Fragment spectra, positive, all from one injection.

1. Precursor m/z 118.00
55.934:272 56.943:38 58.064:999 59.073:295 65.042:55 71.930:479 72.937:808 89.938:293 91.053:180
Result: Likely inorganic or metal-containing ion. Retention time: 437 s.

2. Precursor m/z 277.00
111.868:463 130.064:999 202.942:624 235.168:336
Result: Likely inorganic or metal-containing ion. This scan alone may not settle the call. Retention time: 437 s.

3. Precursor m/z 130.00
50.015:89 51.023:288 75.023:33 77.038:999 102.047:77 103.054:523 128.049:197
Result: Likely inorganic or metal-containing ion. This scan alone may not settle the call. Retention time: 437 s.

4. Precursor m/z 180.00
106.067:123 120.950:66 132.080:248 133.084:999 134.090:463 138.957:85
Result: Likely inorganic or metal-containing ion. This scan alone may not settle the call. Retention time: 437 s.

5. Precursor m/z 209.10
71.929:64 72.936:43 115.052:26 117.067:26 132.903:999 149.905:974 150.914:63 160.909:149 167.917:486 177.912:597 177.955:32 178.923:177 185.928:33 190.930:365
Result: Likely inorganic or metal-containing ion. Retention time: 437 s.

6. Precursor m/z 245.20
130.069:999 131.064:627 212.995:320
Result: Likely inorganic or metal-containing ion. This scan alone may not settle the call. Retention time: 437 s.

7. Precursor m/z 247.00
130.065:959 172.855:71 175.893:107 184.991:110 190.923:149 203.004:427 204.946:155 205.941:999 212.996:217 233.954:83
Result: Likely inorganic or metal-containing ion. This scan alone may not settle the call. Retention time: 437 s.

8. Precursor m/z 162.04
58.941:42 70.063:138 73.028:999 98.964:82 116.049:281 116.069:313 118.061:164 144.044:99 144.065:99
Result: No formula scored well. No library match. Retention time: 438 s.

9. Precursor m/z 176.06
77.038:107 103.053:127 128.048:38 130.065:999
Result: Likely inorganic or metal-containing ion. This scan alone may not settle the call. Retention time: 438 s.

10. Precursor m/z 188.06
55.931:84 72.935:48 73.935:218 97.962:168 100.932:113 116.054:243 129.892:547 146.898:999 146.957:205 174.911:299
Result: Likely inorganic or metal-containing ion. This scan alone may not settle the call. Retention time: 438 s.

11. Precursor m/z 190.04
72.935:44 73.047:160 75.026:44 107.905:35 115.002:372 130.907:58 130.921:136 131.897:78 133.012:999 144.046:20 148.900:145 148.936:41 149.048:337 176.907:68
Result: Likely inorganic or metal-containing ion. This scan alone may not settle the call. Retention time: 438 s.

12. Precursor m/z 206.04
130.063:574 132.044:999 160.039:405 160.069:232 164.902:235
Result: Likely inorganic or metal-containing ion. This scan alone may not settle the call. Retention time: 438 s.

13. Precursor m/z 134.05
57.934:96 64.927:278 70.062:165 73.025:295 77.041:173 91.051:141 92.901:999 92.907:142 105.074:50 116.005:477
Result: Likely inorganic or metal-containing ion. This scan alone may not settle the call. Retention time: 438 s.

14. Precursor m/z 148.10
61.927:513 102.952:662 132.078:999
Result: Likely inorganic or metal-containing ion. This scan alone may not settle the call. Retention time: 439 s.

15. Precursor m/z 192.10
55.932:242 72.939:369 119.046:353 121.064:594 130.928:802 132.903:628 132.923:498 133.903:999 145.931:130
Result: Likely inorganic or metal-containing ion. This scan alone may not settle the call. The spectrum may be mixed. Retention time: 439 s.

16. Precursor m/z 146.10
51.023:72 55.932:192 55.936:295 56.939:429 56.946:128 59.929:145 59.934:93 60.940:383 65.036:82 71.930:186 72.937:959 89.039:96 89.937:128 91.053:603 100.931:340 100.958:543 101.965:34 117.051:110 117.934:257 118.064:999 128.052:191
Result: Likely inorganic or metal-containing ion. Retention time: 439 s.

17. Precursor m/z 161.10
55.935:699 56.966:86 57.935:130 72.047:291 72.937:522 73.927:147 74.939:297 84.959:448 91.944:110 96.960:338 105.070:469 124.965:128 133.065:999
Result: Likely inorganic or metal-containing ion. This scan alone may not settle the call. Retention time: 439 s.

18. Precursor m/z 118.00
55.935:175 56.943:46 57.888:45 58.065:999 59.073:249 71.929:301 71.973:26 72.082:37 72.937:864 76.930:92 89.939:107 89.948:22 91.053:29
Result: Likely inorganic or metal-containing ion. Retention time: 439 s.

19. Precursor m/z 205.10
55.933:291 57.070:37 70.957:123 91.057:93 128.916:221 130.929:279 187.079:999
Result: Likely inorganic or metal-containing ion. This scan alone may not settle the call. The spectrum may be mixed. Retention time: 439 s.

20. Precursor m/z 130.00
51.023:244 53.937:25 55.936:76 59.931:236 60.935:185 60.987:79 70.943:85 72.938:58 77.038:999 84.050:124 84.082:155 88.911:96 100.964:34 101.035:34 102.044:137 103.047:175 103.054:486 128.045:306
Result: Likely inorganic or metal-containing ion. This scan alone may not settle the call. Retention time: 440 s.

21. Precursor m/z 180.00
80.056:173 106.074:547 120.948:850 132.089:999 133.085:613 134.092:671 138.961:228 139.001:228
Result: Likely inorganic or metal-containing ion. This scan alone may not settle the call. Retention time: 440 s.

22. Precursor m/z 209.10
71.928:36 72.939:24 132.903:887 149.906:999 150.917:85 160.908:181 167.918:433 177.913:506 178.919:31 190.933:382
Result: Likely inorganic or metal-containing ion. Retention time: 440 s.

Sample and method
Acquired on: ABI Sciex 5600 TripleTOF
Run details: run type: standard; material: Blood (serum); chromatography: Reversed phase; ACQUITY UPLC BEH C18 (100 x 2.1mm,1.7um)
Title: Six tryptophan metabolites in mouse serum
